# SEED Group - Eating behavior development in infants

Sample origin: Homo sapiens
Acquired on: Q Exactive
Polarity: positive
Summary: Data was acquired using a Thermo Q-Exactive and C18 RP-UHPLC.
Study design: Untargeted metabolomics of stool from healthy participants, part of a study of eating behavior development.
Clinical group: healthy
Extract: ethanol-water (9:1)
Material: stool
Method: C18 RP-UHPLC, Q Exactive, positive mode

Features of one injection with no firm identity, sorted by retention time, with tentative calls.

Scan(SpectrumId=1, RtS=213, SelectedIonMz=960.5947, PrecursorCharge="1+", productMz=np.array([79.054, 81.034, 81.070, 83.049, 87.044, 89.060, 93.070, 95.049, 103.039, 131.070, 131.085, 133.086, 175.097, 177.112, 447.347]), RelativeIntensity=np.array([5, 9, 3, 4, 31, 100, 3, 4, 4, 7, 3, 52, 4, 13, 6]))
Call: [M+NH4]+ of C42H86O22, probably OCCOCCOCCOCCOCCOCCOCCOCCOCCOCCOCCOCCOCCOCCOCCOCCOCCOCCOCCOCCOCCO. Likely class: Organooxygen compounds. A better scan would help confirm this. Confidence 0.72.
Annotated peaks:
  79.054 = C6H7+
  81.034 = C5H5O+
  87.044 = C4H7O2+
  89.060 = C4H9O2+ (*CCOCCO)
  95.049 = C6H7O+
  131.070 = C6H11O3+
  175.097 = C8H15O4+
  177.112 = C8H17O4+ (*CCOCCOCCOCCO)
  447.347 = C28H47O4+
Structure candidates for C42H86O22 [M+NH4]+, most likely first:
  OCCOCCOCCOCCOCCOCCOCCOCCOCCOCCOCCOCCOCCOCCOCCOCCOCCOCCOCCOCCOCCO, p=72%
  something else, p=28%

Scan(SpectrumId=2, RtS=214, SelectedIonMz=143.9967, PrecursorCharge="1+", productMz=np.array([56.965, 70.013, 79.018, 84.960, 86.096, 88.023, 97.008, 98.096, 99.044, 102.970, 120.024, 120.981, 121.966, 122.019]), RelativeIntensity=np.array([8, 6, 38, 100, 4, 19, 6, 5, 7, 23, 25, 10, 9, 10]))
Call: Reads as inorganic or metal-containing ion. A better scan would help confirm this. Confidence 0.78.

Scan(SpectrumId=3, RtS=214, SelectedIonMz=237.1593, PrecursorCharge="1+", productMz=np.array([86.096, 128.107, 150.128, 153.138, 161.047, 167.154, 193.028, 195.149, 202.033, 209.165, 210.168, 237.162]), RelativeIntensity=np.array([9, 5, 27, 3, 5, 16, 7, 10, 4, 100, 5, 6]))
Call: Ion C13H21N2O2+, likely [M+H]+ of C13H20N2O2; structure open. Confidence 0.70.
Annotated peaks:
  86.096 = C5H12N+
  128.107 = C7H14NO+
  150.128 = C10H16N+ (loss of C3H5NO2)
  167.154 = C10H19N2+ (loss of C3H2O2)
  195.149 = C11H19N2O+ (loss of C2H2O)
  209.165 = C12H21N2O+ (loss of CO)
  237.162 = C13H21N2O2+ (precursor)
Structure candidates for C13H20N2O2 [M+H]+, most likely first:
  CC(=O)NCCCCCn1c(C)ccc1C=O (in silico), p=16%
  something else, p=84%

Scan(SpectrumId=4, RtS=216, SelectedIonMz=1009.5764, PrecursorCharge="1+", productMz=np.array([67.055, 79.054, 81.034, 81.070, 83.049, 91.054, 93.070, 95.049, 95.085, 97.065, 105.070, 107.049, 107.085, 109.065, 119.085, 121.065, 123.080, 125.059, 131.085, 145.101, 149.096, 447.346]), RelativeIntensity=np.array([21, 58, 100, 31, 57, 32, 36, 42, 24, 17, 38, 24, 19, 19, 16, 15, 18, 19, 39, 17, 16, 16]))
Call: Tentatively OCCOCCOCCOCCOCCOCCOCCOCCOCCOCCOCCOCCOCCOCCOCCOCCOCCOCCOCCOCCOCCOCCO (C44H90O23, [M+Na]+). This ion alone may not settle the call. Confidence 0.60.
Annotated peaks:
  67.055 = C5H7+
  79.054 = C6H7+
  81.034 = C5H5O+
  81.070 = C6H9+
  83.049 = C5H7O+
  91.054 = C7H7+
  93.070 = C7H9+
  95.049 = C6H7O+
  95.085 = C7H11+
  97.065 = C6H9O+
  105.070 = C8H9+
  107.049 = C7H7O+
  107.085 = C8H11+
  109.065 = C7H9O+
  119.085 = C9H11+
  121.065 = C8H9O+
  123.080 = C8H11O+
  125.059 = C7H9O2+
  131.085 = C10H11+
  145.101 = C11H13+
  149.096 = C10H13O+
  447.346 = C28H47O4+

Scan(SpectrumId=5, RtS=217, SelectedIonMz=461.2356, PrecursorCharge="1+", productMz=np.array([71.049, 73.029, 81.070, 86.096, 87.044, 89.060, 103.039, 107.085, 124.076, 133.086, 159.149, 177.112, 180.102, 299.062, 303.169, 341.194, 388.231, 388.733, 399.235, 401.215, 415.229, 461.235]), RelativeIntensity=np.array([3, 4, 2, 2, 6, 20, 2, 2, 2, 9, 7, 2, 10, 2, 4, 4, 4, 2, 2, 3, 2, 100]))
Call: Tentative formulas, best first: C18H33N6O8+ (score 0.31, explains 93%). Mass differences fit C2H4O2 to 401.215. Low-mass fragments fit 159.149 C8H19N2O+, 124.076 C7H10NO+, 107.085 C8H11+, 103.039 C4H7O3+, 89.060 C4H9O2+, 87.044 C4H7O2+, 86.096 C5H12N+, 81.070 C6H9+, 73.029 C3H5O2+, 71.049 C4H7O+. Possible markers: 89.060 (polyethylene glycol unit).

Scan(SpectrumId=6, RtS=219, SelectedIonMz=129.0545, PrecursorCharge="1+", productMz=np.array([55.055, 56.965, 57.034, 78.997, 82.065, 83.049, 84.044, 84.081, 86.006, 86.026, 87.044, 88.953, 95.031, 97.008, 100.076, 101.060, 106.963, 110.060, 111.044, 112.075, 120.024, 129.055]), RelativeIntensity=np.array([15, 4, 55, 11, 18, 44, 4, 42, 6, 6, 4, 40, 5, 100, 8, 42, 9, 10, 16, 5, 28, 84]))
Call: Mass differences fit H2O to 111.044, CO to 101.060, CH2O2 to 83.049, C2H2O3 to 55.055. Low-mass fragments fit 111.044 C6H7O2+, 101.060 C5H9O2+, 83.049 C5H7O+, 57.034 C3H5O+, 55.055 C4H7+.

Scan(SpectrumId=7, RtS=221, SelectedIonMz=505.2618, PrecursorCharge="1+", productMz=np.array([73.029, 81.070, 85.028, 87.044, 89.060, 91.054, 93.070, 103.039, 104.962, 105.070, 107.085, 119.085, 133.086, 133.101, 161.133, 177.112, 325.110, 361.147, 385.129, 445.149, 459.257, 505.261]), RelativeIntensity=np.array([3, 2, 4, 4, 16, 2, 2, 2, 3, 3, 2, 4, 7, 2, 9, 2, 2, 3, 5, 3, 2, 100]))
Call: Ion C22H42NaO11+, likely [M+Na]+ of C22H42O11; structure open. This ion alone may not settle the call. Confidence 0.89.
Annotated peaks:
  73.029 = C3H5O2+
  81.070 = C6H9+
  85.028 = C4H5O2+
  87.044 = C4H7O2+
  89.060 = C4H9O2+
  91.054 = C7H7+
  93.070 = C7H9+
  103.039 = C4H7O3+
  105.070 = C8H9+
  107.085 = C8H11+
  119.085 = C9H11+
  161.133 = C12H17+
  177.112 = C8H17O4+
  325.110 = C10H22NaO10+
  361.147 = C14H26NaO9+
  459.257 = C21H40NaO9+ (loss of CH2O2)
  505.261 = C22H42NaO11+ (precursor)

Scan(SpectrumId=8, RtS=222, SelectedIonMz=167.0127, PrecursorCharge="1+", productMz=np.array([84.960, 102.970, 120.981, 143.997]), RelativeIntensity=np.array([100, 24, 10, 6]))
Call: Reads as inorganic or metal-containing ion. Confidence 0.80.
